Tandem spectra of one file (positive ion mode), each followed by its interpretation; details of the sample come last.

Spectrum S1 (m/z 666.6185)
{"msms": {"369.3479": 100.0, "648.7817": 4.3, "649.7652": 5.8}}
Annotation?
The ion is C45H80NO2+. It comes off at 4357 s.

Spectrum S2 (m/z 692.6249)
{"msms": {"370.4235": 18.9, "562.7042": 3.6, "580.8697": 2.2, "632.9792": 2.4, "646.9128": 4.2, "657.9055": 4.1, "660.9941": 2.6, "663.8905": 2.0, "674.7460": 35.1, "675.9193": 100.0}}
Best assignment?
Likely inorganic or metal-containing ion. (p = 0.65). It comes off at 4339 s.

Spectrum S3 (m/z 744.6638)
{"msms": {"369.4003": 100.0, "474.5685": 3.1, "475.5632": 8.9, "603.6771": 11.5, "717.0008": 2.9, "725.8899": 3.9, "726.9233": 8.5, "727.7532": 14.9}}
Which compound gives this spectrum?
The ion is C51H86NO2+. This scan alone may not settle the call. Much of the strong signal is not assigned to this ion. It comes off at 4382 s.

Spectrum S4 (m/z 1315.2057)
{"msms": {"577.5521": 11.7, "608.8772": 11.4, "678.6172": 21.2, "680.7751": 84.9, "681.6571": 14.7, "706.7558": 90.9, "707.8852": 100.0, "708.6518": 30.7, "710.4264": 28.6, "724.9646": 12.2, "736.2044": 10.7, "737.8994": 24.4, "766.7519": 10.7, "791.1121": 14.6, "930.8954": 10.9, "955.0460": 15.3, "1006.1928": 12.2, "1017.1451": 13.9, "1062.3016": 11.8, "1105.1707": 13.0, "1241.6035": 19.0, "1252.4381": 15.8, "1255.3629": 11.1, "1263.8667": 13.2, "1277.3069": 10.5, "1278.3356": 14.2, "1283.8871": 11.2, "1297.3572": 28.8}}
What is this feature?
Tentative composition C90H156NO4+. This ion alone may not settle the call. Much of the strong signal is not assigned to this ion. It comes off at 4372 s.

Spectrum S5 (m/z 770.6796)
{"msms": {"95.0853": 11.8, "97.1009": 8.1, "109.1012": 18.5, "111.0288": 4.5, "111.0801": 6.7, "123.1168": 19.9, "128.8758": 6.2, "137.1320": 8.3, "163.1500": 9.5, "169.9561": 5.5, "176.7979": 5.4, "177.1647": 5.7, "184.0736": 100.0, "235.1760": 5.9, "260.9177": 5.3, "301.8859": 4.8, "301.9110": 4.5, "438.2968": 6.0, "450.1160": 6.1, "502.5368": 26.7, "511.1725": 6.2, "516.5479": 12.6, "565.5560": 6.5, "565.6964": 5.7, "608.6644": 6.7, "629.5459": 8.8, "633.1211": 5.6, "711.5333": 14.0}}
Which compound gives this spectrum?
By mass alone: 137.1320 C10H17+, 123.1168 C9H15+, 109.1012 C8H13+, 97.1009 C7H13+, 95.0853 C7H11+. No confident formula. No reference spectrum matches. It comes off at 4387 s.

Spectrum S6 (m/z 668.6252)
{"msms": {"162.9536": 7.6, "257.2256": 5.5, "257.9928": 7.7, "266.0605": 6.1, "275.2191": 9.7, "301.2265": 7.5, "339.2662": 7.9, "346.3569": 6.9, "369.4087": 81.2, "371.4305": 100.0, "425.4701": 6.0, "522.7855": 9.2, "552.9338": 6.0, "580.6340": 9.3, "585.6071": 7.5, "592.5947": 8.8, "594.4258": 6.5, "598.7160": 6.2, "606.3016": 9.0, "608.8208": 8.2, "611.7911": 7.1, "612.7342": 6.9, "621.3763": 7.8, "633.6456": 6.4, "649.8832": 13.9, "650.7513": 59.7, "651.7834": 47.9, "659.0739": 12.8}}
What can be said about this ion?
Tentative composition C45H80NO2+. The selected precursor is its M+2 isotope peak. It comes off at 4365 s.

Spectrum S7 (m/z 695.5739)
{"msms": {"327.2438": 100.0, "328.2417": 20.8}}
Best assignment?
The ion is C47H76NaO2+. This scan alone may not settle the call. Much of the strong signal is not assigned to this ion. It comes off at 4332 s.

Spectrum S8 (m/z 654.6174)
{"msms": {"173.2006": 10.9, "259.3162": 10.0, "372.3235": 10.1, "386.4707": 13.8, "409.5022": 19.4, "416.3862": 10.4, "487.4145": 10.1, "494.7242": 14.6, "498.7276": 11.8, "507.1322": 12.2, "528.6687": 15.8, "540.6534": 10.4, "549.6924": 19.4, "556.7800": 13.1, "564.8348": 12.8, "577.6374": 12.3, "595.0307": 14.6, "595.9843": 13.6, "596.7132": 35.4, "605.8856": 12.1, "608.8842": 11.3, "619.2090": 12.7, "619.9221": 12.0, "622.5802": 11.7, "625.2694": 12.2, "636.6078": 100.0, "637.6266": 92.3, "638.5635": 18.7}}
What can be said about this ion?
Tentative composition C44H80NO2+. It comes off at 4381 s.

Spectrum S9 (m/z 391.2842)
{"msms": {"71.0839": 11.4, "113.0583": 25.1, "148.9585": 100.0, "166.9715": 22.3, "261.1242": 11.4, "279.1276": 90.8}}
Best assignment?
Tentative composition C24H39O4+. This scan alone may not settle the call. Much of the strong signal is not assigned to this ion. It comes off at 4375 s.

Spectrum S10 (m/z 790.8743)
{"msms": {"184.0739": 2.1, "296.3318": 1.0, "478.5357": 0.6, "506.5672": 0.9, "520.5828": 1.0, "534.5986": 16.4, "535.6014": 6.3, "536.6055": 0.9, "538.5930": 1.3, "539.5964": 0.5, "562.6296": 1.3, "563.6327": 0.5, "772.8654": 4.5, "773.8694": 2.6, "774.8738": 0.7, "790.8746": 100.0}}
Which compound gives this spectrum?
[M+H]+ of C54H111NO; a weak lead is N,N-dioctadecyloctadecan-1-amine oxide, CCCCCCCCCCCCCCCCCC[N+]([O-])(CCCCCCCCCCCCCCCCCC)CCCCCCCCCCCCCCCCCC or something close to it. (p = 0.60). It comes off at 4378 s.
Possible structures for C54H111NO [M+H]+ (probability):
0.60 N,N-dioctadecyloctadecan-1-amine oxide, CCCCCCCCCCCCCCCCCC[N+]([O-])(CCCCCCCCCCCCCCCCCC)CCCCCCCCCCCCCCCCCC
0.40 none of these
Fragment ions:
790.8746: C54H112NO+ precursor
772.8654: C54H110N+ (loss of H2O)
562.6296: C39H80N+
538.5930: C36H76NO+
534.5986: C37H76N+
520.5828: C36H74N+
506.5672: C35H72N+
296.3318: C20H42N+

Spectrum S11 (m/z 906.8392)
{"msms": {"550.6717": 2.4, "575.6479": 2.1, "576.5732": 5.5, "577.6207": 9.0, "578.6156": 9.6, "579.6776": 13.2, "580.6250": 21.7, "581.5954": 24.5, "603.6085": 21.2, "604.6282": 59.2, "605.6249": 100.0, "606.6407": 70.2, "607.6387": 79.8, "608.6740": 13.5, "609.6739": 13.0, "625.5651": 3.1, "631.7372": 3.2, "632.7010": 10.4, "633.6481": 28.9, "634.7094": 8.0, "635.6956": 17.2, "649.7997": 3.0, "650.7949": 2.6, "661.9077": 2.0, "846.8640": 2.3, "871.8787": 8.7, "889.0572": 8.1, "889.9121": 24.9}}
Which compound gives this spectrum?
Tentative composition C57H110NO6+. The selected precursor is its M+2 isotope peak. It comes off at 4334 s.

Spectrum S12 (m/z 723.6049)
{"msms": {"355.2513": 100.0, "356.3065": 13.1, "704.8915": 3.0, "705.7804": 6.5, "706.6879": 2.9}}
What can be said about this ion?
Tentative composition C49H80NaO2+. This scan alone may not settle the call. Much of the strong signal is not assigned to this ion. It comes off at 4385 s.

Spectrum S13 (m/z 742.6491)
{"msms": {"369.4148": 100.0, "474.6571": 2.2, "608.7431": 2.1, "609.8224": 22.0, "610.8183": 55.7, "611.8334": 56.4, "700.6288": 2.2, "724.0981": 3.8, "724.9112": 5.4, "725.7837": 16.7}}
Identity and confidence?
Tentative composition C51H84NO2+. This scan alone may not settle the call. Much of the strong signal is not assigned to this ion. It comes off at 4348 s.

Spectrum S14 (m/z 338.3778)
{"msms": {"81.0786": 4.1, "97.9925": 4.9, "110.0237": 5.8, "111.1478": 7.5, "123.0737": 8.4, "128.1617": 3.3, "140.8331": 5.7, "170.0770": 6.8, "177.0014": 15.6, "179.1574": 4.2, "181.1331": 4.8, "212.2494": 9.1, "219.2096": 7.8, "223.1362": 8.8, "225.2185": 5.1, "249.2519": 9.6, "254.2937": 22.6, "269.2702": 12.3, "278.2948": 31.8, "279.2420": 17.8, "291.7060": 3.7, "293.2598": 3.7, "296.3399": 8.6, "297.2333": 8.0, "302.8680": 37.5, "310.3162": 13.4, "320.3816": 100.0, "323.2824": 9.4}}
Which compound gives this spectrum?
Tentative composition C23H48N+. This scan alone may not settle the call. Much of the strong signal is not assigned to this ion. It comes off at 4349 s.

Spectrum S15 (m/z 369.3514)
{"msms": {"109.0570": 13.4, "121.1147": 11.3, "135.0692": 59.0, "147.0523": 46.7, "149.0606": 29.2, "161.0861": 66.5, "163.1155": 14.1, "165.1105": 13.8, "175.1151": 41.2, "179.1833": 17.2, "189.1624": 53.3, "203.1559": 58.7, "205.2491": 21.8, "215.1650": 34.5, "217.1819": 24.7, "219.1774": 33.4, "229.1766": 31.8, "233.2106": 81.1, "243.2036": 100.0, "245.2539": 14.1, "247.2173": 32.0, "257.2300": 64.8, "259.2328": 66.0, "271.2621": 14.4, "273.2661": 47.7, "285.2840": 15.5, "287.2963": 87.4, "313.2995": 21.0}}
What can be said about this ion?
The ion is C27H45+. This scan alone may not settle the call. Much of the strong signal is not assigned to this ion. It comes off at 4337 s.

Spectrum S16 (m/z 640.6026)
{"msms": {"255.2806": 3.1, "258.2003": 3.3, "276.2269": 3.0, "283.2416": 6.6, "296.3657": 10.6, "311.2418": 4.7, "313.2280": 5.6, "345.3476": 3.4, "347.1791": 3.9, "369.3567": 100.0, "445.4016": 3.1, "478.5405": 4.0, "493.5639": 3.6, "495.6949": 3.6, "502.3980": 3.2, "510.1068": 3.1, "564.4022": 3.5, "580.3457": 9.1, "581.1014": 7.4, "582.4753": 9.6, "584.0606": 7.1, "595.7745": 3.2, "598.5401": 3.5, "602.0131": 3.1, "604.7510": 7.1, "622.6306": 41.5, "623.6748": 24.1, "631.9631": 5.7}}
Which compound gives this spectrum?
Tentative composition C43H78NO2+. It comes off at 4353 s.

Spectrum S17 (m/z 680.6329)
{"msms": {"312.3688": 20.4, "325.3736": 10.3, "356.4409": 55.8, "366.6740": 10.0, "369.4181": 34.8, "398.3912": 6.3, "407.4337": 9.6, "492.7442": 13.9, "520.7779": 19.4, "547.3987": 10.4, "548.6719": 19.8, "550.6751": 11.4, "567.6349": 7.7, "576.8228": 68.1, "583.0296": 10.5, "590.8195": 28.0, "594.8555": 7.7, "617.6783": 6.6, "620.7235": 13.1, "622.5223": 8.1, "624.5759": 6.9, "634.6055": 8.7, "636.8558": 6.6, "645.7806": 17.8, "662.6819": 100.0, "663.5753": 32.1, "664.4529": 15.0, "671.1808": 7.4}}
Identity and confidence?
Likely inorganic or metal-containing ion. (p = 0.65). It comes off at 4395 s.

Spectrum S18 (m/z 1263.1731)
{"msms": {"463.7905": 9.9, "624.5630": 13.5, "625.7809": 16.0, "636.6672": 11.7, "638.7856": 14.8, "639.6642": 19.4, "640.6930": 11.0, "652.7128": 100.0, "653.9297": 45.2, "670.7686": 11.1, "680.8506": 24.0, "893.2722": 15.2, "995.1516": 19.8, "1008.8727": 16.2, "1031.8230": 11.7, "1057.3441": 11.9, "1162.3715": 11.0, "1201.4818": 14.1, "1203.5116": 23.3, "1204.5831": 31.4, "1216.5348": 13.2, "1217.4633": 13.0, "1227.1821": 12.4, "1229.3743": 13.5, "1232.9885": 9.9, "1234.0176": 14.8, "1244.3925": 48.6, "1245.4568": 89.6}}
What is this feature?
Tentative composition C86H152NO4+. This ion alone may not settle the call. Much of the strong signal is not assigned to this ion. It comes off at 4361 s.

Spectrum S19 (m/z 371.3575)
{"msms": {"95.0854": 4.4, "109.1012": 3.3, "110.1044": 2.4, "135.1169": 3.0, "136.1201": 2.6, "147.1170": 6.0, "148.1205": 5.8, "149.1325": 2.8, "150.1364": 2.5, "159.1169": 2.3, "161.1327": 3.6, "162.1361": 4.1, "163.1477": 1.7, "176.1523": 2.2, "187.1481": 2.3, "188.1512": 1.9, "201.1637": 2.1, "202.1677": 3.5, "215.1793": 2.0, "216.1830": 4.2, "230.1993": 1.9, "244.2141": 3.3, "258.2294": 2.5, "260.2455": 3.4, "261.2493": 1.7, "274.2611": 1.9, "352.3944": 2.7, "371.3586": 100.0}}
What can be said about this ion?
By mass alone: 163.1477 C12H19+, 161.1327 C12H17+, 159.1169 C12H15+, 149.1325 C11H17+, 147.1170 C11H15+, 135.1169 C10H15+, 109.1012 C8H13+, 95.0854 C7H11+. No confident formula. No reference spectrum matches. It comes off at 4397 s.

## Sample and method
Species: Homo sapiens
Instrument: LTQ Orbitrap Velos
Study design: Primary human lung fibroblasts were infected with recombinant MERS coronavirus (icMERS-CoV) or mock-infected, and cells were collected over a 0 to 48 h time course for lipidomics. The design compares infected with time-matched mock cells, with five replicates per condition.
Run details: material: primary lung fibroblasts; treatment: icMERS-CoV infection; time: 0 h; method: lipidomics LC-MS/MS, positive mode, HSS T3, LTQ Orbitrap Velos
Dataset: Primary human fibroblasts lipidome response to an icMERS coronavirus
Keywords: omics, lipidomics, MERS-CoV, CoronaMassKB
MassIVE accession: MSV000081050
